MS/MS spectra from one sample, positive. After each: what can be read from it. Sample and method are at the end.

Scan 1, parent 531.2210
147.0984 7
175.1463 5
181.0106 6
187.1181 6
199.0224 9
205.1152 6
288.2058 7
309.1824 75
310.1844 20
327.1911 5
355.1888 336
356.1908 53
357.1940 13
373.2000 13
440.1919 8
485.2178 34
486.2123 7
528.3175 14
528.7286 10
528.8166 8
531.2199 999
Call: C26H36NaO10+; most likely C26H36O10 as [M+Na]+. No structure assigned. Eluted at 3.8 min.

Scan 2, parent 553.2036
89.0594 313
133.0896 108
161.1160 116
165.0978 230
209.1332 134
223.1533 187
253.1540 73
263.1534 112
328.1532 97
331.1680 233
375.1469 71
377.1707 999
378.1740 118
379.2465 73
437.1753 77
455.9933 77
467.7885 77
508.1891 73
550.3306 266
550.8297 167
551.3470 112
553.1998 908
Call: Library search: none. No formula scored well. Neutral losses: C6H8O6 to 377.1707. Low-mass fragments fit 89.0594 C4H9O2+. Eluted at 3.8 min.

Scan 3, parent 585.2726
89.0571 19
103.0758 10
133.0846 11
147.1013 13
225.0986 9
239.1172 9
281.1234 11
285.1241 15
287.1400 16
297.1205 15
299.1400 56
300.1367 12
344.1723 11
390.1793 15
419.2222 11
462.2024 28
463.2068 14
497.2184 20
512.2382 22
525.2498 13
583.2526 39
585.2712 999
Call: Tentative composition C33H37N4O6+. Class: Tetrapyrroles and derivatives. Eluted at 3.8 min.
Peak assignments: m/z 103.0758 C5H11O2+; m/z 147.1013 C7H15O3+; m/z 239.1172 C15H15N2O+; m/z 281.1234 C12H17N4O4+; m/z 300.1367 C21H18NO+; m/z 344.1723 C22H22N3O+; m/z 497.2184 C29H29N4O4+ (loss of C4H8O2); m/z 512.2382 C32H34NO5+ (loss of CH3N3O); m/z 525.2498 C31H33N4O4+ (loss of C2H4O2); m/z 585.2712 precursor
Possible structures for C33H36N4O6 [M+H]+ (probability): 5% C=C=c1c(C)c(O)[nH]c1=Cc1[nH]c(Cc2[nH]c(C=c3[nH]c(O)c(C)c3=C=C)c(C)c2CCC(=O)O)c(CCC(=O)O)c1C; 5% C=Cc1c(Cc2[nH]c(C=C3NC(=O)C(C)=C3CCC(=O)O)c(C)c2C=C)[nH]c(C=C2NC(=O)C(C)=C2CCC(=O)O)c1C; 5% C=Cc1c(Cc2[nH]c(C=c3[nH]c(O)c(CCC(=O)O)c3=C)c(C)c2C=C)[nH]c(C=c2[nH]c(O)c(CCC(=O)O)c2=C)c1C; 4% C=C=c1c(C)c(O)[nH]c1=Cc1[nH]c(Cc2[nH]c(C=c3[nH]c(O)c(C)c3=C=C)c(CCC(=O)O)c2C)c(C)c1CCC(=O)O; 81% something else

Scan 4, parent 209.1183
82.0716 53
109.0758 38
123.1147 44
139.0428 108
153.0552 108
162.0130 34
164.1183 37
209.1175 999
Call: Ion formula C12H17O3+; adduct and structure open. A better scan would help confirm this. Eluted at 3.8 min.

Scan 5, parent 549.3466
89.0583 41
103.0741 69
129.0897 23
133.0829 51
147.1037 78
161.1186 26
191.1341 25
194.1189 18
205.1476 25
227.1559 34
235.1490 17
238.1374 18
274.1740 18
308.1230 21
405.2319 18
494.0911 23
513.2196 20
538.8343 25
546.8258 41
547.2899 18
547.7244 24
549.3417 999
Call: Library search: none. No formula scored well. Low-mass fragments fit 89.0583 C4H9O2+. Eluted at 4.0 min.

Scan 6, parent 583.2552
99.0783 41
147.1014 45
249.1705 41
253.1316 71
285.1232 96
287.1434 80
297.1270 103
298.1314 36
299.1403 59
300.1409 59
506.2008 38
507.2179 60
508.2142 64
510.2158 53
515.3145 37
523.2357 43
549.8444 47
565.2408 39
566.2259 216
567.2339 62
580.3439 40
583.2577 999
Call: Tentative composition C33H35N4O6+. Eluted at 4.0 min.
Peak assignments: m/z 147.1014 C7H15O3+; m/z 253.1316 C16H17N2O+; m/z 287.1434 C21H19O+; m/z 297.1270 C22H17O+; m/z 300.1409 C14H22NO6+; m/z 506.2008 C31H28N3O4+ (loss of C2H7NO2); m/z 508.2142 C32H30NO5+ (loss of CH5N3O); m/z 523.2357 C31H31N4O4+ (loss of C2H4O2); m/z 565.2408 C33H33N4O5+ (loss of H2O); m/z 566.2259 C33H32N3O6+ (loss of NH3); m/z 583.2577 precursor
Possible structures for C33H34N4O6 [M+H]+ (probability): 22% C=CC1=C(C)C(=O)NC1=Cc1[nH]c(Cc2[nH]c3c(c2CCC(=O)O)C(C)C2=C(C=C)C(=O)NC2=C3)c(CCC(=O)O)c1C; 78% something else

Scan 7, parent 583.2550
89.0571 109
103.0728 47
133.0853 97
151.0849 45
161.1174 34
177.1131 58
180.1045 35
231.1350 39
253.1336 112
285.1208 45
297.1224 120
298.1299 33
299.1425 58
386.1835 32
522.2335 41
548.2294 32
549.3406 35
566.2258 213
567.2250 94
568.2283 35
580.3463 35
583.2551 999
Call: C33H35N4O6+; most likely C33H34N4O6 as [M+H]+. No structure assigned. A better scan would help confirm this. Eluted at 4.0 min.
Peak assignments: m/z 151.0849 C8H11N2O+; m/z 161.1174 C8H17O3+; m/z 253.1336 C16H17N2O+; m/z 297.1224 C17H17N2O3+; m/z 299.1425 C22H19O+; m/z 386.1835 C24H24N3O2+; m/z 522.2335 C32H32N3O4+ (loss of CH3NO2); m/z 566.2258 C33H32N3O6+ (loss of NH3); m/z 567.2250 C32H31N4O6+ (loss of CH4); m/z 583.2551 precursor
Possible structures for C33H34N4O6 [M+H]+ (probability): 12% C=Cc1c(C=C2NC(=O)C(CCC(=O)O)=C2C)[nH]c(C=c2[nH]c(=CC3=NC(=O)C(CCC(=O)O)=C3C)c(C)c2C=C)c1C; 5% C=CC1=C(C)C(=O)NC1=Cc1[nH]c(C=c2[nH]c(=CC3=NC(=O)C(C)=C3C=C)c(C)c2CCC(=O)O)c(CCC(=O)O)c1C; 83% something else

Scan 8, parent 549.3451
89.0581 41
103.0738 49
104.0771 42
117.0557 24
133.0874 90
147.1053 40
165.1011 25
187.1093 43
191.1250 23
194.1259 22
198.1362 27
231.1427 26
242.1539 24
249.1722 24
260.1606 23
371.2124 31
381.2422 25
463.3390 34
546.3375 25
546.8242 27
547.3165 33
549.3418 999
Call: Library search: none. No formula scored well. Neutral losses: C3H2O3 to 463.3390. Low-mass fragments fit 89.0581 C4H9O2+. Eluted at 4.0 min.

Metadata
Source: Homo sapiens
Mass spectrometer: maXis
Dataset: DrugMetabolism
